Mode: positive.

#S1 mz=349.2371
#1 349.2373[100] <C21H33O4+ precursor>
#2 331.2268[34] <C21H31O3+>
#3 313.2152[30]
#4 295.2044[26]
#5 147.1166[24] <C11H15+>
#6 93.0704[21] <C7H9+>
#7 95.0860[20] <C7H11+>
#8 81.0704[19] <C6H9+>
#9 145.1011[18] <C11H13+>
#10 105.0701[17] <C8H9+>
#11 133.1014[17] <C10H13+>
#12 159.1163[16] <C12H15+>
#13 107.0860[15] <C8H11+>
#14 157.1010[15] <C12H13+>
#15 119.0861[15] <C9H11+>
#16 131.0854[15] <C10H11+>
#17 135.1172[14] <C10H15+>
#18 163.1119[14] <C11H15O+>
Result: Tentatively Alfadolone, CC12CC(=O)C3C(CCC4CC(O)CCC43C)C1CCC2C(=O)CO or a related isomer (C21H32O4, [M+H]+). (p = 0.68). tR 3.6 min.
Chance of each structure for C21H32O4 [M+H]+: Alfadolone, CC12CC(=O)C3C(CCC4CC(O)CCC43C)C1CCC2C(=O)CO: 30%; CC(=O)C1(O)CCC2C3CCC4CC(O)CCC4(C)C3C(=O)CC21C: 20%; CC(=O)C1CCC2C3CCC4CC(O)C(O)CC4(C)C3C(=O)CC12C: 7%; not listed: 43%

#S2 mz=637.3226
#1 344.1724[100] <C16H26NO7+>
#2 140.0682[41]
#3 343.1651[40] <C19H23N2O4+>
#4 637.3199[9] <C34H45N4O8+ precursor>
#5 358.9916[7]
#6 55.0819[5]
Result: C34H45N4O8+; most likely C17H22N2O4 as [2M+H]+. No structure assigned. Another ion of the same compound would help confirm this. (p = 0.77). tR 3.6 min.

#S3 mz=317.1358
#1 299.1255[100] <C16H20NaO4+>
#2 317.1357[25] <C16H22NaO5+ precursor>
#3 193.8630[7]
#4 118.0090[6]
#5 81.0701[5] <C6H9+>
#6 55.0548[5] <C4H7+>
Result: Ion formula probably C16H22NaO5+. (p = 0.88). tR 3.7 min.

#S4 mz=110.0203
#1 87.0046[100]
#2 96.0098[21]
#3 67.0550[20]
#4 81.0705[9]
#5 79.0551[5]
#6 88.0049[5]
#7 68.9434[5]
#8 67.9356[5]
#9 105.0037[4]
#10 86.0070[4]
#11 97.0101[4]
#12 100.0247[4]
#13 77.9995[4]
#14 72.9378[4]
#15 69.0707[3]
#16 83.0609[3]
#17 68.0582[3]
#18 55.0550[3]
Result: Likely magnesium adduct ion: MgC2H4N3O+. This scan alone may not settle the call. (p = 0.90). tR 3.6 min.

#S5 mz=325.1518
#1 202.0840[100] <C10H13NNaO2+>
#2 325.1541[25] <C17H22N2NaO3+ precursor>
#3 146.0581[19] <C7H9NNaO+>
#4 184.0744[10] <C10H11NNaO+>
#5 60.9851[6]
#6 127.0951[6]
#7 276.9933[6]
#8 232.8912[6]
Result: C17H22N2NaO3+; most likely C17H22N2O3 as [M+Na]+. No structure assigned. (p = 0.71). tR 3.2 min.

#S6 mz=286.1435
#1 121.0650[100] <C8H9O+ (*CCc1ccc(O)cc1)>
#2 138.0914[31] <C8H12NO+ (*NCCc1ccc(O)cc1)>
#3 107.0496[27] <C7H7O+ hydroxybenzyl>
#4 286.1435[11] <C17H20NO3+ precursor>
#5 150.9090[4]
#6 214.9221[4]
#7 109.9857[3]
Result: Likely 3-(4-hydroxyphenyl)-N-[2-(4-hydroxyphenyl)ethyl]propanamide, O=C(CCc1ccc(O)cc1)NCCc1ccc(O)cc1 (C17H19NO3, [M+H]+). Class: Phenols. (p = 0.72). tR 3.3 min.
Chance of each structure for C17H19NO3 [M+H]+: 3-(4-hydroxyphenyl)-N-[2-(4-hydroxyphenyl)ethyl]propanamide, O=C(CCc1ccc(O)cc1)NCCc1ccc(O)cc1: 72%; not listed: 28%

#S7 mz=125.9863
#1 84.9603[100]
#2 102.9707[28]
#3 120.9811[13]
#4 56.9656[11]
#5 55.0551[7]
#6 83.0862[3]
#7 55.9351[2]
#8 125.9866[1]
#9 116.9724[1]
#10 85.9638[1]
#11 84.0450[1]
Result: Likely calcium adduct ion: CaC3H4NO2+. (p = 0.65). tR 3.7 min.

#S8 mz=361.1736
#1 361.1731[100] <C17H26N2NaO5+ precursor>
#2 204.0632[60] <C9H11NNaO3+>
#3 148.0741[9] <C7H11NNaO+>
#4 234.1098[8] <C11H17NNaO3+>
#5 97.8735[7]
#6 121.1009[6] <C9H13+>
Result: Ion formula probably C17H26N2NaO5+. This scan alone may not settle the call. (p = 0.68). tR 3.4 min.

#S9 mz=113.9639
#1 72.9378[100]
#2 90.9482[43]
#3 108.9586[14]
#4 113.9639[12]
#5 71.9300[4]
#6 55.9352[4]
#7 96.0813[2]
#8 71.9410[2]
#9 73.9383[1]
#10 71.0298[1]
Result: Likely iron adduct ion: FeC2H4NO+. (p = 0.97). tR 3.7 min.

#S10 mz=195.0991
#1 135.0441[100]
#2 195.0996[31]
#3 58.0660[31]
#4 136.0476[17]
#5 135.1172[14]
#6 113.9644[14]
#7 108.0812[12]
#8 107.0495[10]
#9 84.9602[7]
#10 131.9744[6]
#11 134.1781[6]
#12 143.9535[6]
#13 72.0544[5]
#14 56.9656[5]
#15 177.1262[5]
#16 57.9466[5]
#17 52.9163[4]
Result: Ion formula probably C7H11N6O+. Possibly formed in the source. tR 3.4 min.

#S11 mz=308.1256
#1 126.0915[100] <C7H12NO+>
#2 291.1704[56]
#3 83.0860[36] <C6H11+>
#4 166.0858[27] <C9H12NO2+>
#5 308.1260[22] <C17H19NNaO3+ precursor>
#6 55.0550[10] <C4H7+>
#7 187.1159[6]
#8 111.9818[5]
Result: [M+Na]+ of C17H19NO3; best candidate, uncertain: 3-(4-hydroxyphenyl)-N-[2-(4-hydroxyphenyl)ethyl]propanamide, O=C(CCc1ccc(O)cc1)NCCc1ccc(O)cc1. Class: Phenols. Another ion of the same compound would help confirm this. (p = 0.68). tR 3.3 min.

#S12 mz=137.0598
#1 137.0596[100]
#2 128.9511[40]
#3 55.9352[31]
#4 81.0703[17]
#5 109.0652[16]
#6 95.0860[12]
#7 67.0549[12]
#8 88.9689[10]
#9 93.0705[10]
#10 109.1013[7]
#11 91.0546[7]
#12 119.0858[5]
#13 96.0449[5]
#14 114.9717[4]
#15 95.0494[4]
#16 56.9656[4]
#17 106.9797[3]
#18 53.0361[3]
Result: Ion formula C8H9O2+; adduct and structure open. tR 3.3 min.

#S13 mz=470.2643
#1 345.1806[100] <C19H25N2O4+>
#2 470.2648[74] <C26H36N3O5+ precursor>
#3 166.0863[25] <C9H12NO2+>
#4 83.0861[13] <C6H11+>
#5 180.1018[12] <C10H14NO2+>
#6 126.0913[11] <C7H12NO+>
#7 346.1849[9]
#8 55.0550[6] <C4H7+>
#9 178.0858[6] <C10H12NO2+>
#10 285.1598[5] <C17H21N2O2+>
#11 152.0702[5] <C8H10NO2+>
#12 124.0755[4]
#13 90.8721[3]
#14 111.0621[3]
Result: Ion formula probably C26H36N3O5+. Possibly formed in the source. (p = 0.89). tR 3.6 min.

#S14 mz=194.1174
#1 194.1176[100] <C11H16NO2+ precursor>
#2 135.0441[59] <C8H7O2+>
#3 58.0659[18] <C3H8N+>
#4 189.0440[3]
#5 135.1169[3] <C10H15+>
#6 147.1175[2]
#7 136.0470[2]
#8 135.0806[2]
#9 70.9084[2]
#10 109.9528[2]
#11 83.9303[1]
#12 56.9656[1]
Result: [M]+ of C11H16NO2; best candidate, uncertain: (4-carboxyphenyl)methyl-trimethylazanium, C[N+](C)(C)Cc1ccc(C(=O)O)cc1. (p = 0.56). tR 3.7 min.
Chance of each structure for C11H16NO2 [M]+: (4-carboxyphenyl)methyl-trimethylazanium, C[N+](C)(C)Cc1ccc(C(=O)O)cc1: 56%; (3-carboxyphenyl)methyl-trimethylazanium, C[N+](C)(C)Cc1cccc(C(=O)O)c1: 6%; not listed: 38%

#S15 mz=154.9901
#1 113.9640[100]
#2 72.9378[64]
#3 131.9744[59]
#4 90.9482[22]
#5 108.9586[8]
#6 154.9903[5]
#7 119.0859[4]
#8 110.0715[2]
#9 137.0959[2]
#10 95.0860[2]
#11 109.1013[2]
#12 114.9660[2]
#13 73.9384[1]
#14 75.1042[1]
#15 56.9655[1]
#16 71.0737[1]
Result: Reads as inorganic or metal-containing ion. (p = 0.80). tR 3.4 min.

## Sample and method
Organism: Rattus norvegicus
Mass spectrometer: Q Exactive
Sample metadata: sleep: ad libitum; latitude and longitude as deposited: 42.06 N, 87.67 W; treatment: prebiotic diet (GOS and polydextrose); material: feces; time: time point 4; extract: methanol-water methanol-water (1:1); strain: Sprague Dawley; method: C18 reverse phase, positive mode, Q Exactive
Dataset: ONR Primary - Stool and Plasma
Keywords: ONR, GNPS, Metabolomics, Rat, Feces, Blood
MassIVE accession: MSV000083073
